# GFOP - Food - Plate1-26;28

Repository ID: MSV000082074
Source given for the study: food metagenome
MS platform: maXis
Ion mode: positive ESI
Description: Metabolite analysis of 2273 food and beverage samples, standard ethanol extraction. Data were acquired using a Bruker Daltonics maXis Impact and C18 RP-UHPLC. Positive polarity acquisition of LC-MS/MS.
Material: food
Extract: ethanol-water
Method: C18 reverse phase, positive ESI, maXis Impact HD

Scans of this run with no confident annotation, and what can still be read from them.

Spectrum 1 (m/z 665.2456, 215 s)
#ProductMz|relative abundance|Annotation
127.0393|0.04|C6H7O3+
137.0595|0.80|C8H9O2+
138.0617|0.12|
145.0513|0.06|
161.0610|0.13|
163.0750|0.12|C10H11O2+
175.0747|0.79|C11H11O2+
176.0778|0.10|
187.0780|0.10|
199.0769|0.08|
247.0747|0.08|C17H11O2+
251.1066|0.22|C17H15O2+
259.0776|0.04|
279.1019|0.31|C18H15O3+
280.1075|0.10|
291.1013|0.19|C19H15O3+
292.1083|0.14|C19H16O3+•
308.1047|0.05|
311.1278|0.87|C19H19O4+
312.1332|0.14|
323.1264|0.38|C20H19O4+
325.1434|0.08|C20H21O4+
458.2948|0.04|
622.0297|1.00|
623.0320|0.15|
Assignment: Composition C32H41O15+; not identified further. Likely class: 2-arylbenzofuran flavonoids. (p = 0.99)

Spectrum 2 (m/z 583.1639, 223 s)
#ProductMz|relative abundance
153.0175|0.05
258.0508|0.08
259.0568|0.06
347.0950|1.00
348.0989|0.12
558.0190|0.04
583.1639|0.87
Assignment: Ranked ion formulas (unconfirmed): C24H32NaO15+, score 0.67; C30H33O8P2+, score 0.09. The first would be C24H32O15 as [M+Na]+. If C24H32NaO15+: fragment formulas: 347.0950 C12H20NaO10+, 259.0568 C12H12NaO5+, 153.0175 C7H5O4+. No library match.

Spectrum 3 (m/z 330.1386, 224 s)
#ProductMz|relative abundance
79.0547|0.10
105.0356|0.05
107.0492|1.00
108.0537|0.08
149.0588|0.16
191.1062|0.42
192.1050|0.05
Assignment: Small ions: 107.0492 C7H7O+, 79.0547 C6H7+. Formula: undetermined. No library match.

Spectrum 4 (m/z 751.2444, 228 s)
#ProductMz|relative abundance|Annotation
109.0295|0.05|
127.0399|0.16|C6H7O3+
137.0599|0.91|C8H9O2+
138.0633|0.13|
145.0508|0.12|
159.0287|0.10|C6H7O5+
161.0581|0.15|
163.0756|0.27|C10H11O2+
175.0757|1.00|C11H11O2+
176.0780|0.13|
187.0762|0.11|C12H11O2+
199.0767|0.11|
231.0511|0.05|C9H11O7+
247.0798|0.06|
251.1062|0.11|C17H15O2+
259.0760|0.05|C18H11O2+
263.1070|0.06|C18H15O2+
279.1018|0.25|C18H15O3+
280.1034|0.05|
291.1018|0.35|C19H15O3+
292.1024|0.08|
311.1282|0.85|C19H19O4+
312.1329|0.18|
321.1151|0.06|
323.1287|0.86|C20H19O4+
324.1320|0.18|
325.1411|0.20|
326.1414|0.05|
335.1236|0.07|
341.1367|0.06|C20H21O5+
353.1410|0.06|
365.1391|0.06|C22H21O5+
419.1578|0.04|
437.1380|0.05|
559.1819|0.05|C28H31O12+
Assignment: Best ion formula, uncertain: C35H43O18+. (p = 0.77)

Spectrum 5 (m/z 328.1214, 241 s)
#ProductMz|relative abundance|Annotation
91.0565|0.07|
105.0337|0.09|C7H5O+
119.0823|0.06|
149.0579|0.09|
161.0955|0.09|C11H13O+
165.0912|0.11|C10H13O2+
179.1126|0.06|
189.0904|0.11|C12H13O2+
207.1016|1.00|C12H15O3+
208.1072|0.12|
271.0595|0.11|
272.0690|0.06|
Assignment: Best ion formula, uncertain: C15H22NO5S+. (p = 0.66)

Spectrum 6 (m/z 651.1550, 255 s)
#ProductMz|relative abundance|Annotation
271.0605|1.00|C15H11O5+
272.0641|0.20|
273.0756|0.11|C15H13O5+
305.0804|0.04|C19H13O4+
337.1058|0.20|C20H17O5+
Assignment: C29H31O17+; most likely C29H30O17 as [M+H]+. No structure assigned. Another ion of the same compound would help confirm this. (p = 0.72)

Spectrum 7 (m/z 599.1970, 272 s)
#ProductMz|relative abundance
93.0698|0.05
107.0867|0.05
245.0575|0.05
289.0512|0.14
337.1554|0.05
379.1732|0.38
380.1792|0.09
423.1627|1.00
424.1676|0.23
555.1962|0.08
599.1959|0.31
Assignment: Mass differences fit C6H8O6 to 423.1627. Ranked ion formulas (unconfirmed): C21H36N4O14P+, score 0.10. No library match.

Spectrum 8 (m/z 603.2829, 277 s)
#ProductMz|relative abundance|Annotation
136.0746|0.07|
138.0904|0.08|C8H12NO+
140.1097|0.05|
241.0989|0.20|
242.1021|0.04|
375.1630|0.04|
384.1938|0.12|
392.1994|0.07|
418.1779|0.12|
436.1873|1.00|C24H26N3O5+
437.1897|0.33|
438.1989|0.33|
439.2040|0.10|
557.2744|0.04|C32H37N4O5+ loss of CH2O2
575.2888|0.12|C32H39N4O6+ loss of CO
576.2892|0.05|
585.2718|0.07|C33H37N4O6+ loss of H2O
603.2844|0.22|C33H39N4O7+ precursor
Assignment: C33H39N4O7+; most likely C33H38N4O7 as [M+H]+. No structure assigned. Likely class: Tetrapyrroles and derivatives. (p = 0.86)

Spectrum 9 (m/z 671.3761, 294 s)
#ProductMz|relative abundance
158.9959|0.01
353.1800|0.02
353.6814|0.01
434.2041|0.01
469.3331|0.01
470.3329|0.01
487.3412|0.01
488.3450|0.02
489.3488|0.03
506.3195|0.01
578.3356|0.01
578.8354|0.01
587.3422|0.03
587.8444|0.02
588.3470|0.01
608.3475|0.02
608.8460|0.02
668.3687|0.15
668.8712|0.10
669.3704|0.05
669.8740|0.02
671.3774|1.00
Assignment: Composition C36H56NaO10+; not identified further. This scan alone may not settle the call.

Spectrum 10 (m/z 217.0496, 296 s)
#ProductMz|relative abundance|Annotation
118.0414|0.09|
131.0494|0.04|C9H7O+ loss of C3H2O3
145.0291|0.05|C9H5O2+ loss of C3H4O2
146.0364|0.13|C9H6O2+•
157.0270|0.07|
161.0594|0.33|C10H9O2+ loss of C2O2
174.0307|0.90|C10H6O3+•
175.0329|0.06|
189.0557|0.06|
202.0262|1.00|C11H6O4+•
203.0295|0.07|
217.0492|0.32|C12H9O4+ precursor
Assignment: [M+H]+ of C12H8O4; probably Bergapten, COc1c2ccoc2cc2oc(=O)ccc12 or a near isomer. Likely class: Coumarins and derivatives. (p = 0.73).
Ranked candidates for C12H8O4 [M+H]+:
- Bergapten, COc1c2ccoc2cc2oc(=O)ccc12, p=0.45
- methoxsalen, COc1c2occc2cc2ccc(=O)oc12, p=0.06
- 4-methoxyfuro[2,3-f]chromen-7-one, COc1cc2oc(=O)ccc2c2occc12, p=0.06
- none of these, p=0.43

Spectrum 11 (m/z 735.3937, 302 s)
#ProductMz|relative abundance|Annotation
127.0386|0.05|C6H7O3+
439.3205|0.11|C29H43O3+
451.3215|0.44|C30H43O3+
452.3246|0.15|
469.3304|1.00|C30H45O4+
470.3329|0.30|
471.3336|0.05|
487.3408|0.16|C30H47O5+
488.3495|0.07|
Assignment: C39H59O13+; most likely C39H58O13 as [M+H]+. No structure assigned. (p = 0.89).
Ranked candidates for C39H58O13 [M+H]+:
- CC1(C(=O)O)CCC2(C)CCC3(C)C(=CC(=O)C4C5(C)CCC(OC6OC(COC(=O)CC(=O)O)C(O)C(O)C6O)C(C)(CO)C5CCC43C)C2C1 (in silico), p=0.14
- none of these, p=0.86

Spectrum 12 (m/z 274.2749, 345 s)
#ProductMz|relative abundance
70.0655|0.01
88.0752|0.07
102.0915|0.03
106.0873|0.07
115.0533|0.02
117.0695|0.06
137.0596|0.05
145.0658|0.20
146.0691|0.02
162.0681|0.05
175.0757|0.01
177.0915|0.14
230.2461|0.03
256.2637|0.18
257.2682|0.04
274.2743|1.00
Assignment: Composition C16H36NO2+; not identified further. This scan alone may not settle the call.

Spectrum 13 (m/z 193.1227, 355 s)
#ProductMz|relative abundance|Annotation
77.0387|0.12|C6H5+
79.0544|0.11|C6H7+
81.0701|0.13|C6H9+
91.0544|1.00|C7H7+
92.0586|0.04|
93.0697|0.28|C7H9+
95.0497|0.26|C6H7O+ loss of C6H10O
105.0447|0.36|
105.0700|0.44|C8H9+ loss of C4H8O2
106.0757|0.04|
107.0497|0.08|C7H7O+ loss of C5H10O
109.0651|0.10|C7H9O+ loss of C5H8O
117.0700|0.07|C9H9+ loss of C3H8O2
119.0501|0.18|C8H7O+ loss of C4H10O
119.0853|0.14|C9H11+ loss of C3H6O2
128.0627|0.06|
129.0695|0.08|C10H9+ loss of C2H8O2
133.0633|0.16|
135.0456|0.06|
137.0599|0.47|C8H9O2+ loss of C4H8
142.0771|0.08|
145.1052|0.05|
147.1177|0.31|C11H15+ loss of CH2O2
175.1137|0.05|
Assignment: Tentatively Senkyunolide A, CCCCC1OC(=O)C2=C1CCC=C2 (C12H16O2, [M+H]+). (p = 0.57).
Ranked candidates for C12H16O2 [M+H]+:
- Senkyunolide A, CCCCC1OC(=O)C2=C1CCC=C2, p=0.57
- 3-butan-2-yl-4,5-dihydro-3H-2-benzofuran-1-one, CCC(C)C1OC(=O)C2=C1CCC=C2, p=0.05
- none of these, p=0.38

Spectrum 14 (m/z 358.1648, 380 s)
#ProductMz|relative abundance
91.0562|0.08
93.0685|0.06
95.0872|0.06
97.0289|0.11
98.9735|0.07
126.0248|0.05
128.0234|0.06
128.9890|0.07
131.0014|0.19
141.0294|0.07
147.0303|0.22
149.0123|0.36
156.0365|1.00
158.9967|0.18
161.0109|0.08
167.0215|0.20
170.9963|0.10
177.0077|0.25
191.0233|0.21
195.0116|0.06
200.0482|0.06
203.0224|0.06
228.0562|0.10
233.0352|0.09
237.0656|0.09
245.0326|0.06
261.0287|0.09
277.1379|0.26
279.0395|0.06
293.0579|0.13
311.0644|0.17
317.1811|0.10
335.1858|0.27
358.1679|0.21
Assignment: Small ions: 141.0294 C5H5N2O3+, 97.0289 C5H5O2+. Formula: undetermined. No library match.

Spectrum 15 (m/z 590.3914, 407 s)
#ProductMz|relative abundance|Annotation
138.0905|0.21|C8H12NO+
156.0378|0.04|
156.1020|0.15|C8H14NO2+
174.1118|0.14|C8H16NO3+
314.2695|0.04|C18H36NO3+
335.1862|0.05|
392.3227|0.05|
410.3267|0.26|C24H44NO4+
411.3252|0.05|C28H43O2+
428.3370|1.00|C24H46NO5+
429.3427|0.31|
430.3407|0.05|
590.3947|0.09|C30H56NO10+ precursor
Assignment: Best ion formula, uncertain: C30H56NO10+. (p = 0.65)

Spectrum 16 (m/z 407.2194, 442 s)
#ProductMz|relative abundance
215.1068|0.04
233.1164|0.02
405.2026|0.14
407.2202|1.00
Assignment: Best ion formula, uncertain: C24H32NaO4+.
